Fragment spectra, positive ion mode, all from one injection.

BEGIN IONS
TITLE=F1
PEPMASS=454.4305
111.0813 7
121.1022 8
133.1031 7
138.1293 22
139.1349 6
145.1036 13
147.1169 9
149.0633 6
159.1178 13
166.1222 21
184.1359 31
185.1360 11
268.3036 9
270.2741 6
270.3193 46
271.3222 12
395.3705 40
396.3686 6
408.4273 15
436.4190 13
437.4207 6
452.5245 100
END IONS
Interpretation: Ion formula probably C28H56NO3+. A better scan would help confirm this. Much of the strong signal is not assigned to this ion. tR 555 s.

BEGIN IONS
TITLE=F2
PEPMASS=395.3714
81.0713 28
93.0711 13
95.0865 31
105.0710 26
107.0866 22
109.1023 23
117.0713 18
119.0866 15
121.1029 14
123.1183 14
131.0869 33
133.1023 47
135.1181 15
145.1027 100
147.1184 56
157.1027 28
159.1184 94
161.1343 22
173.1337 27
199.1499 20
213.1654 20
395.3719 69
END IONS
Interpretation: Fragments with one fitting formula: 135.1181 C10H15+, 123.1183 C9H15+, 109.1023 C8H13+, 107.0866 C8H11+, 95.0865 C7H11+, 93.0711 C7H9+, 81.0713 C6H9+. No formula scored well. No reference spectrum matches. tR 556 s.

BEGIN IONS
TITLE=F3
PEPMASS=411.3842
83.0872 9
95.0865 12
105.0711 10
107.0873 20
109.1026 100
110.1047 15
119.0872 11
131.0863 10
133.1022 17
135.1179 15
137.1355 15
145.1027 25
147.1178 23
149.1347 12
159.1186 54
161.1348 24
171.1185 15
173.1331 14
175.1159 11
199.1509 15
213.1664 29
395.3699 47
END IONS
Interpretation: The ion is C26H51O3+. A better scan would help confirm this. tR 558 s.

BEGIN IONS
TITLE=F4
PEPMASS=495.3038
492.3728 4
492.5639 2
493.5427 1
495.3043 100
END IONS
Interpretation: The ion is C29H45NaO3P+. This ion alone may not settle the call. tR 559 s.

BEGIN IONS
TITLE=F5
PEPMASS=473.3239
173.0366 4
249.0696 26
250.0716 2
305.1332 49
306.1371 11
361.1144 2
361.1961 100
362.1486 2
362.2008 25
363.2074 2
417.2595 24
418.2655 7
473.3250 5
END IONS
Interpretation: Ion formula probably C29H46O3P+. A better scan would help confirm this. tR 559 s.

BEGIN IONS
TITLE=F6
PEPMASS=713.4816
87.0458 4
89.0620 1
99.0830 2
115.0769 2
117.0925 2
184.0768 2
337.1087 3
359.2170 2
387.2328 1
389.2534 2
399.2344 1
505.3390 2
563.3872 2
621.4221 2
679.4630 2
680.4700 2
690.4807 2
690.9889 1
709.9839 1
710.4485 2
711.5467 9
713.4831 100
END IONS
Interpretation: Fragments with one fitting formula: 117.0925 C6H13O2+, 115.0769 C6H11O2+. No formula scored well. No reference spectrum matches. tR 563 s.

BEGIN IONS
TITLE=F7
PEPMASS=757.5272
117.0923 4 C6H13O2+
157.1046 2
157.1207 1 C9H17O2+
175.1348 4
184.0752 13 C12H10NO+
186.1236 2 C11H17NNa+
215.1484 2
233.1776 3
313.2021 1
331.2119 2
389.2566 3
445.2371 2
447.2963 5
505.3393 5
563.3797 4
564.3900 1
621.4248 2
622.4227 1
679.4699 2
737.5059 2
755.5641 2
757.5276 100 precursor
END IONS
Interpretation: Ion formula probably C42H75N2NaO6P+. This ion alone may not settle the call. (p = 0.87). tR 564 s.

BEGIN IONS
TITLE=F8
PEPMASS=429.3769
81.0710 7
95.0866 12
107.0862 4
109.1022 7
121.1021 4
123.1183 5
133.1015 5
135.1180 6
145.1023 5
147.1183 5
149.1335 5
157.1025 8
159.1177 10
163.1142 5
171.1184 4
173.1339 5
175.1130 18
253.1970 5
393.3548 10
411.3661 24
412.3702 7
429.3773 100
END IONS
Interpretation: Losses from the precursor: H2O to 411.3661, 2 H2O to 393.3548. Fragments with one fitting formula: 149.1335 C11H17+, 135.1180 C10H15+, 123.1183 C9H15+, 121.1021 C9H13+, 109.1022 C8H13+, 107.0862 C8H11+, 95.0866 C7H11+, 81.0710 C6H9+. Formula candidates: C26H53O2S+ (96% of fragment height). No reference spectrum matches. tR 565 s.

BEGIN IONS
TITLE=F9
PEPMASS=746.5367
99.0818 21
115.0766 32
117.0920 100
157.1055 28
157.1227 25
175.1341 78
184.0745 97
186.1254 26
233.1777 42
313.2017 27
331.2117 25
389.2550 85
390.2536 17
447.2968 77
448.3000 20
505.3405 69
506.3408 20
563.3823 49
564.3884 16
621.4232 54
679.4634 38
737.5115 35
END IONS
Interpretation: Fragments with one fitting formula: 115.0766 C6H11O2+, 99.0818 C6H11O+. No formula scored well. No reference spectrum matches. tR 566 s.

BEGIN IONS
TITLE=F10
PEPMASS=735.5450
87.0449 36 C4H7O2+
97.0656 10 C6H9O+
99.0812 52 C6H11O+
108.0873 100
115.0755 55 C6H11O2+
117.0919 95 C6H13O2+
118.0961 15
137.1086 47
157.1234 48 C9H17O2+
159.1407 11
166.1304 25
175.1350 98
184.0741 39
233.1778 34
282.2841 10
291.2211 12
309.2293 15
367.2723 11
425.3120 11
554.5122 13
732.4755 10
733.4944 17
END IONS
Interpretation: Ion formula probably C42H76N2O6P+. A better scan would help confirm this. (p = 0.86). tR 567 s.

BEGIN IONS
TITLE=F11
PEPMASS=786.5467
99.0807 3
115.0766 2
117.0914 6 C6H13O2+
157.1061 2
157.1219 2
175.1337 6 C9H19O3+
184.0745 100
185.0776 5
186.1263 4
233.1752 3
389.2568 4
447.2950 5 C25H45NaO3P+
505.3407 5
563.3832 5
621.4250 3
679.4680 5
737.5074 3
783.5988 3
786.5483 91
END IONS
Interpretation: Ion formula probably C44H78NNaO7P+. This ion alone may not settle the call. (p = 0.68). tR 575 s.

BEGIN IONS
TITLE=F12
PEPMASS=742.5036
87.0445 7 C4H7O2+
99.0813 2 C6H11O+
115.0758 2 C6H11O2+
117.0910 3 C6H13O2+
171.1378 2 C10H19O2+
175.1342 3
184.0751 29 C12H10NO+
260.2400 4
278.2487 2 C18H32NO+
429.2940 2
447.2958 2
475.2946 2
563.3862 3
603.5410 4
621.4279 3
679.4667 2 C39H68O7P+ (CH5NO2 lost)
719.4993 2
720.0026 3
737.5007 2
739.5770 6
740.5663 4
742.5023 100 precursor
END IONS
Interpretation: A weak lead: PC 32:4;O, C40H72NO9P, [M+H]+. (p = 0.58). tR 575 s.

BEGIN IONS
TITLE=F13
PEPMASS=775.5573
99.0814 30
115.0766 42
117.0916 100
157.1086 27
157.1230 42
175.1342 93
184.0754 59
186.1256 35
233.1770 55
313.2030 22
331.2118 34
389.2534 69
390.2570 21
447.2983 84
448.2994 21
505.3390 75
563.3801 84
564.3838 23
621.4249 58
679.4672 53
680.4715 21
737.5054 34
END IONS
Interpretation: Fragments with one fitting formula: 115.0766 C6H11O2+. No formula scored well. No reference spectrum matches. tR 577 s.

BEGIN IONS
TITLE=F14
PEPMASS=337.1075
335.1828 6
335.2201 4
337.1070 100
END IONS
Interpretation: Ion formula probably C18H18NaO5+. A better scan would help confirm this. tR 578 s.

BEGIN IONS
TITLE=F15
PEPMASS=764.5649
79.0670 8
87.0453 47 C4H7O2+
97.0652 8 C6H9O+
99.0808 27 C6H11O+
101.0956 13 C6H13O+
108.0863 77
115.0763 54 C6H11O2+
117.0922 100 C6H13O2+
118.0985 9
137.1082 44
157.1243 58
166.1297 18
173.1181 9 C9H17O3+
175.1340 81 C9H19O3+
184.0750 37 C12H10NO+
204.1541 8
233.1772 46
234.1823 8
251.1876 10
309.2293 12
367.2727 10
761.5316 8
END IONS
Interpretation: A weak lead: PC O-36:6, C44H78NO7P, [M+H]+. A better scan would help confirm this. (p = 0.67). tR 580 s.

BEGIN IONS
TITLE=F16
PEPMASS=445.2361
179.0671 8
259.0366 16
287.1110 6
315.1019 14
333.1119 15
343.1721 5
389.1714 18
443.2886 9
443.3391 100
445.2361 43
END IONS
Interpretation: Ion formula probably C20H39NaO7P+. A better scan would help confirm this. Much of the strong signal is not assigned to this ion. tR 584 s.

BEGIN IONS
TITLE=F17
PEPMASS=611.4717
175.1138 4
191.1837 4
203.1796 4
285.2250 7
337.1064 6
341.2882 5
365.1371 6
405.3556 6 C23H49O5+
411.3662 19
412.3722 5
423.2998 5
423.3650 100 C30H47O+ (C9H16O4 lost)
424.3708 31
425.3793 5 C30H49O+ (C9H14O4 lost)
608.4539 4
609.3464 6
609.4742 11
END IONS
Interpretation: Likely formula C39H62O5 ([M+H]+, ion C39H63O5+). A better scan would help confirm this. (p = 0.79). tR 584 s.

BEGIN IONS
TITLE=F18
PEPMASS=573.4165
261.1116 4
315.1608 3
317.1744 100 C17H26NaO4+
318.1776 15
319.1904 9
337.1071 9
365.1392 2
383.3340 2
397.3554 4
570.4635 3
571.4005 3
571.4541 2
573.4174 35 precursor
END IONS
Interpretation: Likely formula C33H58O6 ([M+Na]+, ion C33H58NaO6+). (p = 0.79). tR 584 s.

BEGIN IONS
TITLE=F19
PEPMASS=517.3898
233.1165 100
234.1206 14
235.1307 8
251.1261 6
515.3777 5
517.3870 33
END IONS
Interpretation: Ion formula probably C30H54NaO5+. This ion alone may not settle the call. (p = 0.71). tR 585 s.

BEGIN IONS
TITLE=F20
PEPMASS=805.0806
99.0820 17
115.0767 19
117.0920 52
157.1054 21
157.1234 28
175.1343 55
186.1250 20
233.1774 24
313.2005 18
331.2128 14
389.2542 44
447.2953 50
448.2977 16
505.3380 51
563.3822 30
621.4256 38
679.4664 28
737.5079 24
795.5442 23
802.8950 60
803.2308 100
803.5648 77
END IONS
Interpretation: Fragments with one fitting formula: 157.1234 C9H17O2+, 115.0767 C6H11O2+, 99.0820 C6H11O+. No formula scored well. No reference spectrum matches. tR 589 s.

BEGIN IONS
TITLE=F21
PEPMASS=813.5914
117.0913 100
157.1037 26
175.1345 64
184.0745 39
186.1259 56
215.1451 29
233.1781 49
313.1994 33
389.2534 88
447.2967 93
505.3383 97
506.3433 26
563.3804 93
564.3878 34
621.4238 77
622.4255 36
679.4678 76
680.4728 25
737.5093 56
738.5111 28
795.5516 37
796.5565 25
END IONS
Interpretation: Losses from the precursor: NH3 to 796.5565. No formula scored well. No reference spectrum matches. tR 589 s.

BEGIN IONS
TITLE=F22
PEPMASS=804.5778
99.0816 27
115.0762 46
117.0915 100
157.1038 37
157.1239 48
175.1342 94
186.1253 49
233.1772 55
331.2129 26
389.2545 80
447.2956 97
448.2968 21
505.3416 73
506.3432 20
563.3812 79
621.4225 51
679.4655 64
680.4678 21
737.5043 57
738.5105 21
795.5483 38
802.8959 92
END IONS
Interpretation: Fragments with one fitting formula: 99.0816 C6H11O+. No formula scored well. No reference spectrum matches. tR 590 s.

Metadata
Organism: Homo sapiens
MS platform: maXis
Preparation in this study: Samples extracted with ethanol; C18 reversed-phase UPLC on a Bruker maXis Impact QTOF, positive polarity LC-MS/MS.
Clinical group: healthy late preterm infant
Material: oral cavity swab
Method: C18 RP-UPLC maXis Impact positive mode
